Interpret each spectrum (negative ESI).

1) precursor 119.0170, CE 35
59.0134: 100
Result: Ion formula probably C4H7O2S-. Another ion of the same compound would help confirm this. Confidence 0.66. It comes off at 477 s.

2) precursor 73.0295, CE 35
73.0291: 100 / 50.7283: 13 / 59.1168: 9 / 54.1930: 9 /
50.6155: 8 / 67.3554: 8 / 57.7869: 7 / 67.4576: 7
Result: Ion formula probably C3H5O2-. A better scan would help confirm this. It comes off at 453 s.

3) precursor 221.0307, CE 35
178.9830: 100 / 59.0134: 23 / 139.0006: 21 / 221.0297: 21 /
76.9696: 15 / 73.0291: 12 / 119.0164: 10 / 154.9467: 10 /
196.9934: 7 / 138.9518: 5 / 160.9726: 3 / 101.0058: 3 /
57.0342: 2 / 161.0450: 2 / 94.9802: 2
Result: Neutral losses: C3H6 to 178.9830. Low-mass fragments fit 73.0291 C3H5O2-, 59.0134 C2H3O2-. Candidate ion formulas, none certain: C8H13O3S2-, score 0.39; C7H9O8-, score 0.38. It comes off at 458 s.

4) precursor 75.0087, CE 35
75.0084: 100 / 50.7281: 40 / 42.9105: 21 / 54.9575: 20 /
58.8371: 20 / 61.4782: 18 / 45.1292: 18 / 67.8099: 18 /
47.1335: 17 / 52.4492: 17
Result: Composition C2H3O3-; not identified further. May be an in-source fragment. Much of the strong signal is not assigned to this ion. It comes off at 473 s.

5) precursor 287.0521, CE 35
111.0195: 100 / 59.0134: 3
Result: Neutral losses: C6H8O6 to 111.0195. Likely formula C10H12N2O8 ([M-H]-, ion C10H11N2O8-). A better scan would help confirm this. Confidence 0.81. It comes off at 462 s.

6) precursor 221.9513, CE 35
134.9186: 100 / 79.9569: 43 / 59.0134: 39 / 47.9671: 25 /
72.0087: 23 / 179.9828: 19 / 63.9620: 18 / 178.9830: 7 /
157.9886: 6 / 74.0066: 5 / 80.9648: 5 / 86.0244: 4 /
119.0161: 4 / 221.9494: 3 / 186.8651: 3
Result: Tentatively Cysteine-S-sulfate, NC(CSS(=O)(=O)O)C(=O)O (C3H7NO5S2, [M+Na-2H]-). Another ion of the same compound would help confirm this. Confidence 0.64. It comes off at 461 s.

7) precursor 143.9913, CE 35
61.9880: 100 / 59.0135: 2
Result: Likely salt cluster ion: C2H3NO5Na-. A better scan would help confirm this. Confidence 0.95. It comes off at 463 s.

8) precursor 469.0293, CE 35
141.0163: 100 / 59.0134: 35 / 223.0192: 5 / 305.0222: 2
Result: Likely salt cluster ion: C12H18O12Na5-. Confidence 0.92. It comes off at 445 s.

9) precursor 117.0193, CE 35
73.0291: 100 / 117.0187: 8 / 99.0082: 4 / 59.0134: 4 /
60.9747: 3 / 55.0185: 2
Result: Neutral losses: CO2 to 73.0291. Peaks explained: 99.0082 C4H3O3-, 73.0291 C3H5O2-. Likely Succinic acid, O=C(O)CCC(=O)O (C4H6O4, [M-H]-). Confidence 0.77. It comes off at 457 s.
Ranked candidates for C4H6O4 [M-H]-: Succinic acid, O=C(O)CCC(=O)O: 77%; other: 23%

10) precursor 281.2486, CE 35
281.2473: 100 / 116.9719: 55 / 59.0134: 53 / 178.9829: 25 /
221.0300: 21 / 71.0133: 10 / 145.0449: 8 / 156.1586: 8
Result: Assigned ions: 71.0133 C3H3O2-, 59.0134 C2H3O2-. Ion formula probably C18H33O2-. It comes off at 464 s.

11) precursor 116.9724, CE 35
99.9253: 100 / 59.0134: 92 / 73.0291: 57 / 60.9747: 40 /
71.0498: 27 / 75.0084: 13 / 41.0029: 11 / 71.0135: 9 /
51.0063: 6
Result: Low-mass fragments fit 41.0029 C2HO-. The spectrum may be mixed. It comes off at 468 s.

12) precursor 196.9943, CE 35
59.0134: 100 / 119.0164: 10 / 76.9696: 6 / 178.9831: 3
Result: Candidate ion formulas, none certain: C5H9O4S2-, score 0.68. If right, neutral C5H10O4S2, [M-H]-. If C5H9O4S2-: assigned ions: 119.0164 C4H7O2S-, 59.0134 C2H3O2-. It comes off at 455 s.

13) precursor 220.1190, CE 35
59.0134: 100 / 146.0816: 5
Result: Assigned ions: 146.0816 C6H12NO3-, 59.0134 C2H3O2-. Likely Carnitine, C[N+](C)(C)CC(O)CC(=O)O (C7H15NO3, [M+CH3COO]-). Confidence 0.75. It comes off at 477 s.
Ranked candidates for C7H16NO3 [M+CH3COO]-: Carnitine, C[N+](C)(C)CC(O)CC(=O)O: 75%; other: 25%

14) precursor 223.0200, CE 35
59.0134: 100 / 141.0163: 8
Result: Likely salt cluster ion: C6H9O6Na2-. Confidence 0.97. It comes off at 454 s.

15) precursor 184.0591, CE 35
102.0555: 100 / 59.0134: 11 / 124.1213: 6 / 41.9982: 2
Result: Likely formula C5H11NO2 ([M-H+HCOONa]-, ion C6H11NNaO4-). Another ion of the same compound would help confirm this. Confidence 0.83. It comes off at 455 s.

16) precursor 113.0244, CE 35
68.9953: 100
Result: Likely formula C5H6O3 ([M-H]-, ion C5H5O3-). Much of the strong signal is not assigned to this ion. The spectrum may be mixed. It comes off at 459 s.

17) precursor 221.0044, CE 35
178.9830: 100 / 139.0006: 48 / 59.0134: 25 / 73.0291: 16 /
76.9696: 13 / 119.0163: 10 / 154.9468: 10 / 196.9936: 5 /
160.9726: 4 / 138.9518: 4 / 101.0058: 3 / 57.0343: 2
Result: Low-mass fragments fit 59.0134 C2H3O2-. The spectrum may be mixed. It comes off at 457 s.

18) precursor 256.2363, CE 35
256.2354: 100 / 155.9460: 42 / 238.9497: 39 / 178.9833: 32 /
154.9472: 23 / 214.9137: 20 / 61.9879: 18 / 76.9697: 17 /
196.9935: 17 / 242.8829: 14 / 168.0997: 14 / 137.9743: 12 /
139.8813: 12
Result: Composition C16H31O2-; not identified further. What was isolated is the M+1 isotope of that ion. The spectrum may be mixed. It comes off at 472 s.

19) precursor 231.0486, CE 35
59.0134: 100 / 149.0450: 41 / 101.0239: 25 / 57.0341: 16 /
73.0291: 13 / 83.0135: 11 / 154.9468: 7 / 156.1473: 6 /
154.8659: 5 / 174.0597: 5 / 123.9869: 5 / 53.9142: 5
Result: Low-mass fragments fit 149.0450 C5H9O5-, 101.0239 C4H5O3-, 73.0291 C3H5O2-, 59.0134 C2H3O2-, 57.0341 C3H5O-. It comes off at 474 s.

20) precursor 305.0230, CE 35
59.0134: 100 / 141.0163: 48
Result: Likely salt cluster ion: C8H12O8Na3-. Confidence 0.97. It comes off at 454 s.

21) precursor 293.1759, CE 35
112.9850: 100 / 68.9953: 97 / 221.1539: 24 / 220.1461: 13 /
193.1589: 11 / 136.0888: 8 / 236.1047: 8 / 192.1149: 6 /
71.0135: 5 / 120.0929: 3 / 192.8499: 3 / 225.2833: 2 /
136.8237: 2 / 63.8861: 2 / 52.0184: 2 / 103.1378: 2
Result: Ion formula probably C17H25O4-. The call may need more than this one scan. Much of the strong signal is not assigned to this ion. It comes off at 454 s.

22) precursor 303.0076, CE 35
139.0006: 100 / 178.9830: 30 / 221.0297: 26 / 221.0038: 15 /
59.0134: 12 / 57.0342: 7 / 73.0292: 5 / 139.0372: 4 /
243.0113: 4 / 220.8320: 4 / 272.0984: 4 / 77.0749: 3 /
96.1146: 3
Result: Low-mass fragments fit 73.0292 C3H5O2-, 59.0134 C2H3O2-, 57.0342 C3H5O-. It comes off at 458 s.

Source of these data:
Sample origin: Homo sapiens
Acquired on: Thermo Orbitrap Fusion Lumos Tribrid
Study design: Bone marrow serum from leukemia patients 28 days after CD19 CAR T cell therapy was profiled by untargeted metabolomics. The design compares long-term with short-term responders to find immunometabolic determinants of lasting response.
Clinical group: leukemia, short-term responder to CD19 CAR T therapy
Method: HILIC negative
Time: day 28 after CAR T infusion
Material: bone marrow serum
Treatment: CD19 CAR T cell therapy
Dataset: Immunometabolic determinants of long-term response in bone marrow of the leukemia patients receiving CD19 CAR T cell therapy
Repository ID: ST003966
